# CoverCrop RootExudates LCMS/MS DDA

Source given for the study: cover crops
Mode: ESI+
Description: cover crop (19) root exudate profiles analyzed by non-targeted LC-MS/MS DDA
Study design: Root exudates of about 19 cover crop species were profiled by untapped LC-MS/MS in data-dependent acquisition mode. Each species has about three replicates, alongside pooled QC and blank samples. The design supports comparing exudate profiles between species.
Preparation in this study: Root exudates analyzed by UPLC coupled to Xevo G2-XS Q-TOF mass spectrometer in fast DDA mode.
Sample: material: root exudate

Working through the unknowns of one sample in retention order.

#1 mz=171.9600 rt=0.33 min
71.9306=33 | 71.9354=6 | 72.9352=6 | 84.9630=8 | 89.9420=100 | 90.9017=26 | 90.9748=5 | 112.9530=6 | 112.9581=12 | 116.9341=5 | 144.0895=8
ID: Likely inorganic or metal-containing ion. (p = 0.80)

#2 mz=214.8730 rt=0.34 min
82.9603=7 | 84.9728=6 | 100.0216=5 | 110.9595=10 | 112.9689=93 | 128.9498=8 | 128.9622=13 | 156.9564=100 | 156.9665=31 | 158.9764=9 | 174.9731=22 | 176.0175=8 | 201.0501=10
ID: Likely inorganic or metal-containing ion. (p = 0.65)

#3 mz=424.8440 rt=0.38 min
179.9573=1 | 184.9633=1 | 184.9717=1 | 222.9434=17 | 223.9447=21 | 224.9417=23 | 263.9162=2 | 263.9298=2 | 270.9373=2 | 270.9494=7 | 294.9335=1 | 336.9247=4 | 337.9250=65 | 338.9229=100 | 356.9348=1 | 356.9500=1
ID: Likely inorganic or metal-containing ion. (p = 0.80)

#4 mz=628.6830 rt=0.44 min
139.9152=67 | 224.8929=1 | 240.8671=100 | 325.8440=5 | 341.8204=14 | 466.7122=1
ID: Likely inorganic or metal-containing ion. (p = 0.80)

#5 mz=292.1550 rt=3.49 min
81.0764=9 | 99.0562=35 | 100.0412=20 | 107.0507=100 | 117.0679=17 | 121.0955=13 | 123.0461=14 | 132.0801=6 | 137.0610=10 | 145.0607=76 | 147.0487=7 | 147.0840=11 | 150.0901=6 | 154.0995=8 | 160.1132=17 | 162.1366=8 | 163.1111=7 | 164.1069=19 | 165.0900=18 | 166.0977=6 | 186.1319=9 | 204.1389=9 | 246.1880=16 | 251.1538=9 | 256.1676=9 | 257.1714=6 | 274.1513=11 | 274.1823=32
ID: Best ion formula, uncertain: C16H22NO4+. Much of the strong signal is not assigned to this ion.

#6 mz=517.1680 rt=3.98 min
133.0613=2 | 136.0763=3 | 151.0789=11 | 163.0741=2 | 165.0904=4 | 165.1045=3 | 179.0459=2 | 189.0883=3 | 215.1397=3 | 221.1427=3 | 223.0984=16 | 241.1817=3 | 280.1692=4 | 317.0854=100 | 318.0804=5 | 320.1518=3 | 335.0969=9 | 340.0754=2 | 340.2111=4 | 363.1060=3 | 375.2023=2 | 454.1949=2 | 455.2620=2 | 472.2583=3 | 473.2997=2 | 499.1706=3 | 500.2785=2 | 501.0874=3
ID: Best ion formula, uncertain: C24H30NaO11+. (p = 0.51).
Assigned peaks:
  223.0984 C12H15O4+

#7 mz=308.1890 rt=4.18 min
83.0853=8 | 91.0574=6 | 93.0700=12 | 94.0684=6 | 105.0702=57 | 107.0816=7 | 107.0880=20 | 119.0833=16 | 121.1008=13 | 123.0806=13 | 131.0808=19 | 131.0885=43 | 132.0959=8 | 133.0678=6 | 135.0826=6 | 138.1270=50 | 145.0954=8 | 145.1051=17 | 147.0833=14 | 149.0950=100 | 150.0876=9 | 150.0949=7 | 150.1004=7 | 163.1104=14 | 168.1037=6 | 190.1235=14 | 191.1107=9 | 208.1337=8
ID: Best ion formula, uncertain: C17H26NO4+. (p = 0.58).
Possible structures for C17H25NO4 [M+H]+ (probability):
  CC(C)c1ccc(C(CC(=O)O)NC(=O)OC(C)(C)C)cc1 14%
  none of these 86%
Assigned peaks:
  208.1337 C12H18NO2+
  190.1235 C12H16NO+
  163.1104 C11H15O+
  149.0950 C10H13O+
  138.1270 C9H16N+
  123.0806 C8H11O+
  121.1008 C9H13+
  105.0702 C8H9+
  93.0700 C7H9+
  83.0853 C6H11+

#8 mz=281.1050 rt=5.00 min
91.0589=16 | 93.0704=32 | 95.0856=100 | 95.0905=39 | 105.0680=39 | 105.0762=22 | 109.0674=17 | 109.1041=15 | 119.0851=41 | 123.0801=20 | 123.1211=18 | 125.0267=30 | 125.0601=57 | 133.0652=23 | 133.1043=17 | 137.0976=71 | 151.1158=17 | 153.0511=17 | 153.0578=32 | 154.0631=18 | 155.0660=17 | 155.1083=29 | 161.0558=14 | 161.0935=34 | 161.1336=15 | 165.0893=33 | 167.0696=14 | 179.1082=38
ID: Best ion formula, uncertain: C14H18ClN2O2+. (p = 0.63).
Assigned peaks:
  179.1082 C11H15O2+
  161.1336 C12H17+
  154.0631 C5H13ClNO2+
  137.0976 C9H13O+
  133.0652 C9H9O+
  125.0601 C7H9O2+
  123.0801 C8H11O+
  119.0851 C9H11+
  95.0856 C7H11+
  93.0704 C7H9+
